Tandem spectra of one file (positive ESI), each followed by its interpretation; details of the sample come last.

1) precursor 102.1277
46.0658 <0.11> <C2H8N+ loss of C4H8>
58.0650 <0.39> <C3H8N+ loss of C3H8>
59.0609 <0.21>
60.0597 <0.03>
72.0814 <0.08> <C4H10N+ loss of C2H6>
74.0964 <0.20> <C4H12N+ loss of C2H4>
75.1006 <0.02>
102.1277 <1.00> <C6H16N+ precursor>
Interpretation: Likely Triethylamine, CCN(CC)CC (C6H15N, [M+H]+). It comes off at 12.8 min.
Chance of each structure for C6H15N [M+H]+: Triethylamine, CCN(CC)CC (0.82); other (0.18)

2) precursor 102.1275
46.0645 <0.08> <C2H8N+ loss of C4H8>
57.9965 <0.02>
58.0651 <0.52> <C3H8N+ loss of C3H8>
59.0599 <0.16>
72.0810 <0.04> <C4H10N+ loss of C2H6>
74.0968 <0.13> <C4H12N+ loss of C2H4>
75.1018 <0.02>
102.1277 <1.00> <C6H16N+ precursor>
Interpretation: Likely Triethylamine, CCN(CC)CC (C6H15N, [M+H]+). It comes off at 12.5 min.
Chance of each structure for C6H15N [M+H]+: Triethylamine, CCN(CC)CC (0.82); other (0.18)

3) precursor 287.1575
168.0790 <0.04>
180.0808 <1.00> <C13H10N+>
181.0898 <0.36>
182.0857 <0.04>
182.0918 <0.04>
182.1005 <0.07> <C10H16NS+>
195.0968 <0.13>
196.0787 <0.05>
229.7354 <0.06>
272.1393 <0.04>
Interpretation: Likely formula C17H22N2S ([M+H]+, ion C17H23N2S+). It comes off at 12.8 min.

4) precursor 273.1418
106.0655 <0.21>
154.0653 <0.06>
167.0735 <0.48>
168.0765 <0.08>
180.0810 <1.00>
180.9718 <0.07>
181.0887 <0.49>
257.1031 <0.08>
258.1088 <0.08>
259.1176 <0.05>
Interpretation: Small ions: 106.0655 C7H8N+. Candidate ion formulas, none certain: C16H21N2S+, score 0.38. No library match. It comes off at 12.4 min.

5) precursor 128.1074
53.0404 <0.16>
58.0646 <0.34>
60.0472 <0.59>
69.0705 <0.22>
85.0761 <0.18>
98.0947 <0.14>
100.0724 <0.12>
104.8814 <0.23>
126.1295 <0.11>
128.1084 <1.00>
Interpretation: Composition C7H14NO+; not identified further. This scan alone may not settle the call. It comes off at 12.7 min.

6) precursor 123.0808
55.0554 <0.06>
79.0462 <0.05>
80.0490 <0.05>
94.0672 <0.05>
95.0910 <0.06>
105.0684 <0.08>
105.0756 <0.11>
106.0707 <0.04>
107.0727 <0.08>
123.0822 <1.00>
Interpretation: Formula: undetermined. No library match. It comes off at 12.4 min.

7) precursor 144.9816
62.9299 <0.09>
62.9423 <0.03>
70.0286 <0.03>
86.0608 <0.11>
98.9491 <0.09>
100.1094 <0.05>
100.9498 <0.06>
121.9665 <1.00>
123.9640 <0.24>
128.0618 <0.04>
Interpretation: Likely inorganic or metal-containing ion. It comes off at 12.5 min.

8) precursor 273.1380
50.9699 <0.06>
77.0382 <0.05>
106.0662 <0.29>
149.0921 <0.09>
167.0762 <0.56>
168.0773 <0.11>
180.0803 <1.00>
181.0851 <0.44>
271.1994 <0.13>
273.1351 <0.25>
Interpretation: Best ion formula, uncertain: C19H17N2+. This scan alone may not settle the call. It comes off at 12.6 min.

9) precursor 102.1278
46.0650 <0.08> <C2H8N+ loss of C4H8>
58.0652 <0.31> <C3H8N+ loss of C3H8>
59.0607 <0.25>
72.0795 <0.04>
73.0849 <0.01>
74.0963 <0.17> <C4H12N+ loss of C2H4>
75.0990 <0.02>
100.1042 <0.02>
102.1278 <1.00> <C6H16N+ precursor>
Interpretation: Best ion formula, uncertain: C6H16N+. This spectrum alone may not be enough to confirm it. It comes off at 12.7 min.
Chance of each structure for C6H15N [M+H]+: Triethylamine, CCN(CC)CC (0.52); other (0.48)

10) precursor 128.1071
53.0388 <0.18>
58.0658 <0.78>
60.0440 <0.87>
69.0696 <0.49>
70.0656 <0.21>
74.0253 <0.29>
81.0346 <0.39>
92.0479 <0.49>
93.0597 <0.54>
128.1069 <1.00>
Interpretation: Best ion formula, uncertain: C7H14NO+. It comes off at 12.7 min.

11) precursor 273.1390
106.0639 <0.13>
133.0178 <0.05>
149.1402 <0.05>
166.0639 <0.07>
167.0728 <0.52> <C12H9N+•>
168.0813 <0.16> <C12H10N+>
180.0805 <1.00> <C13H10N+ loss of C6H7N>
181.0900 <0.43>
258.1167 <0.09>
271.2062 <0.05>
Interpretation: Likely formula C19H16N2 ([M+H]+, ion C19H17N2+). This scan alone may not settle the call. It comes off at 12.5 min.

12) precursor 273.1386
95.0855 <0.12> <C7H11+>
106.0654 <0.18> <C7H8N+>
107.0772 <0.13>
166.0652 <0.25> <C12H8N+>
167.0725 <0.55> <C12H9N+•>
168.0826 <0.13>
180.0810 <1.00> <C13H10N+ loss of C6H7N>
181.0760 <0.15> <C12H9N2+ loss of C7H8>
181.0878 <0.67> <C13H11N+•>
273.1374 <0.47> <C19H17N2+ precursor>
Interpretation: Best ion formula, uncertain: C19H17N2+. It comes off at 12.7 min.
Chance of each structure for C19H16N2 [M+H]+: N-methyl-N-phenylcarbazol-9-amine, CN(c1ccccc1)n1c2ccccc2c2ccccc21 (0.44); other (0.56)

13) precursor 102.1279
46.0651 <0.11> <C2H8N+ loss of C4H8>
58.0651 <0.46> <C3H8N+ loss of C3H8>
59.0606 <0.19>
72.0815 <0.07> <C4H10N+ loss of C2H6>
74.0964 <0.16> <C4H12N+ loss of C2H4>
102.1276 <1.00> <C6H16N+ precursor>
Interpretation: Likely Triethylamine, CCN(CC)CC (C6H15N, [M+H]+). It comes off at 12.6 min.
Chance of each structure for C6H15N [M+H]+: Triethylamine, CCN(CC)CC (0.82); other (0.18)

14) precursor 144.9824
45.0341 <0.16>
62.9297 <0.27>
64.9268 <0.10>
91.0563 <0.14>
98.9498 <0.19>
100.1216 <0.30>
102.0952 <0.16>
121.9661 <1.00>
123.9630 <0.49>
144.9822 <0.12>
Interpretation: Likely inorganic or metal-containing ion. It comes off at 12.4 min.

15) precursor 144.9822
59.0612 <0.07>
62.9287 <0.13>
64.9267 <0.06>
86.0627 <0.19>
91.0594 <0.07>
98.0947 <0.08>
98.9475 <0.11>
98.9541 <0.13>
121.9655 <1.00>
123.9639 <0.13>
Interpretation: Best ion formula, uncertain: C2H7ClO3P+. This scan alone may not settle the call. Some main peaks are unassigned, so the spectrum may be mixed. It comes off at 12.5 min.

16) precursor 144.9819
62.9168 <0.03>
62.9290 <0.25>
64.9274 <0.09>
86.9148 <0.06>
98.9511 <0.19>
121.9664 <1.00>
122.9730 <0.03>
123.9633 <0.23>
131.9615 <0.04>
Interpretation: Likely inorganic or metal-containing ion. It comes off at 12.7 min.

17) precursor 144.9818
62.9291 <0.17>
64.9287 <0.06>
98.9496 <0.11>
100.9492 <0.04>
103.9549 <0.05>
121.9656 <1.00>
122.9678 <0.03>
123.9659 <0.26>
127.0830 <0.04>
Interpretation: Likely inorganic or metal-containing ion. It comes off at 12.7 min.

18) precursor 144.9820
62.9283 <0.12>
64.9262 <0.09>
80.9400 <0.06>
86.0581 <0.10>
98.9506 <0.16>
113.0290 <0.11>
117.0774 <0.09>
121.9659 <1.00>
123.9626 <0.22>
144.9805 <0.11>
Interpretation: Likely inorganic or metal-containing ion. It comes off at 12.5 min.

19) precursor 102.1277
46.0654 <0.13> <C2H8N+ loss of C4H8>
58.0648 <0.47> <C3H8N+ loss of C3H8>
59.0601 <0.24>
62.9864 <0.03>
72.0810 <0.06> <C4H10N+ loss of C2H6>
73.0834 <0.03>
74.0967 <0.19> <C4H12N+ loss of C2H4>
102.1276 <1.00> <C6H16N+ precursor>
Interpretation: Likely Triethylamine, CCN(CC)CC (C6H15N, [M+H]+). It comes off at 12.4 min.
Chance of each structure for C6H15N [M+H]+: Triethylamine, CCN(CC)CC (0.82); other (0.18)

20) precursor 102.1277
46.0654 <0.08> <C2H8N+ loss of C4H8>
58.0651 <0.38> <C3H8N+ loss of C3H8>
59.0604 <0.22>
72.0808 <0.05> <C4H10N+ loss of C2H6>
74.0964 <0.14> <C4H12N+ loss of C2H4>
102.1276 <1.00> <C6H16N+ precursor>
Interpretation: Likely Triethylamine, CCN(CC)CC (C6H15N, [M+H]+). It comes off at 12.8 min.
Chance of each structure for C6H15N [M+H]+: Triethylamine, CCN(CC)CC (0.82); other (0.18)

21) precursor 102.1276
46.0650 <0.09> <C2H8N+ loss of C4H8>
58.0649 <0.36> <C3H8N+ loss of C3H8>
59.0606 <0.22>
59.0688 <0.03>
72.0810 <0.03> <C4H10N+ loss of C2H6>
74.0964 <0.17> <C4H12N+ loss of C2H4>
75.1015 <0.01>
102.1276 <1.00>
Interpretation: Likely Triethylamine, CCN(CC)CC (C6H15N, [M+H]+). It comes off at 12.7 min.
Chance of each structure for C6H15N [M+H]+: Triethylamine, CCN(CC)CC (0.82); other (0.18)

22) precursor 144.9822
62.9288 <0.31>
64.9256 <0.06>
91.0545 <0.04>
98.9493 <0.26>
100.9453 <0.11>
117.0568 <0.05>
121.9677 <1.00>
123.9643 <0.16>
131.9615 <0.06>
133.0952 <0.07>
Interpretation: Likely inorganic or metal-containing ion. It comes off at 12.5 min.

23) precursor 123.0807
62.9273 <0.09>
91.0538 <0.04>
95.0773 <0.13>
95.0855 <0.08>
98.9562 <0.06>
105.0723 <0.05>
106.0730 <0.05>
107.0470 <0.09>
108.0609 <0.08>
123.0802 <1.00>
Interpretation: Composition C8H11O+; not identified further. This scan alone may not settle the call. It comes off at 12.8 min.

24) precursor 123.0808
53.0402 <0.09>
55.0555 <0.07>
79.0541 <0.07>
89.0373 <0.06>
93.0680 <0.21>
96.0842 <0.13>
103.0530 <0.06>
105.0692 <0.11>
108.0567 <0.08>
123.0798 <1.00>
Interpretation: Composition C8H11O+; not identified further. This scan alone may not settle the call. It comes off at 12.6 min.

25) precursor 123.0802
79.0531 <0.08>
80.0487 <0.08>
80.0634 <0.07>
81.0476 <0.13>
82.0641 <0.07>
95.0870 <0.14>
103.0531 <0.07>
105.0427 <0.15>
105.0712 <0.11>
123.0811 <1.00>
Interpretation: Best ion formula, uncertain: C8H11O+. It comes off at 12.4 min.

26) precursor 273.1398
106.0653 <0.14> <C7H8N+>
107.0726 <0.09>
167.0734 <0.32> <C12H9N+•>
168.0846 <0.14>
180.0811 <1.00> <C13H10N+ loss of C6H7N>
181.0882 <0.56> <C13H11N+•>
194.0864 <0.07>
258.1282 <0.06>
271.1867 <0.07>
273.1426 <0.34>
Interpretation: Likely formula C19H16N2 ([M+H]+, ion C19H17N2+). This scan alone may not settle the call. It comes off at 12.8 min.

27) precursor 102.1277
46.0660 <0.11> <C2H8N+ loss of C4H8>
55.9146 <0.01>
57.9470 <0.02>
58.0652 <0.44> <C3H8N+ loss of C3H8>
59.0602 <0.20>
60.0655 <0.02>
72.0804 <0.05> <C4H10N+ loss of C2H6>
74.0961 <0.18> <C4H12N+ loss of C2H4>
75.0990 <0.02>
102.1278 <1.00> <C6H16N+ precursor>
Interpretation: Likely Triethylamine, CCN(CC)CC (C6H15N, [M+H]+). It comes off at 12.4 min.
Chance of each structure for C6H15N [M+H]+: Triethylamine, CCN(CC)CC (0.82); other (0.18)

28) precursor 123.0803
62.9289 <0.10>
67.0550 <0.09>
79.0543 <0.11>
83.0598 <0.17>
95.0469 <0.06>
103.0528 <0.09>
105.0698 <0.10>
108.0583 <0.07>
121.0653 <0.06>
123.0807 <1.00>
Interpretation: Composition C8H11O+; not identified further. It comes off at 12.8 min.

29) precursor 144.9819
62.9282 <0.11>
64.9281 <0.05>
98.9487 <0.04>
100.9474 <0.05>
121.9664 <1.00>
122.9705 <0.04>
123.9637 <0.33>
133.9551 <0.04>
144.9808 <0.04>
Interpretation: Likely inorganic or metal-containing ion. It comes off at 12.7 min.

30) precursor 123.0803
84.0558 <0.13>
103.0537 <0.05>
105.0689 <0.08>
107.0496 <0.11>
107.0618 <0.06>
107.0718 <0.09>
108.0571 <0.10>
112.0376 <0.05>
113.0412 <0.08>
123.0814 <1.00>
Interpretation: Composition C8H11O+; not identified further. It comes off at 12.4 min.

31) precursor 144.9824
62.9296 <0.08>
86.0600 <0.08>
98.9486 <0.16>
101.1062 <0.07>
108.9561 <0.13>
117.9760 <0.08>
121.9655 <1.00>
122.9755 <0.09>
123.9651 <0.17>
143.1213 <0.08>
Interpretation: Likely inorganic or metal-containing ion. It comes off at 12.4 min.

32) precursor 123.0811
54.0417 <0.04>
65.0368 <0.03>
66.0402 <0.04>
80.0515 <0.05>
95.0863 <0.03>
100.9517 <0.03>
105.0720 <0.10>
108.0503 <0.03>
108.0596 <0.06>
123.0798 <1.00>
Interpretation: Precursor loses H2O to 105.0720, CO to 95.0863. Small ions: 95.0863 C7H11+. Formula: undetermined. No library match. It comes off at 12.8 min.

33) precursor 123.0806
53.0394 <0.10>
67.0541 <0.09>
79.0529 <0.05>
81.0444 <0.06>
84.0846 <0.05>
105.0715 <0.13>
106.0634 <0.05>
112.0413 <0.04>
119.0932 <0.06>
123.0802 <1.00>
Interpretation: Best ion formula, uncertain: C8H11O+. It comes off at 12.6 min.

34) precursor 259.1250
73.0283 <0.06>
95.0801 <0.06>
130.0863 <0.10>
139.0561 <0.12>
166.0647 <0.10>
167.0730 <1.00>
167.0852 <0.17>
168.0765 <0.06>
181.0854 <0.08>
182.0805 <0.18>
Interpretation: Small ions: 73.0283 C3H5O2+. Candidate ion formulas, none certain: C15H19N2S+, score 0.18. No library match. It comes off at 12.8 min.

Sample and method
Source: Dictyotales
Mass spectrometer: UHPLC-ESI-MS qTof
Preparation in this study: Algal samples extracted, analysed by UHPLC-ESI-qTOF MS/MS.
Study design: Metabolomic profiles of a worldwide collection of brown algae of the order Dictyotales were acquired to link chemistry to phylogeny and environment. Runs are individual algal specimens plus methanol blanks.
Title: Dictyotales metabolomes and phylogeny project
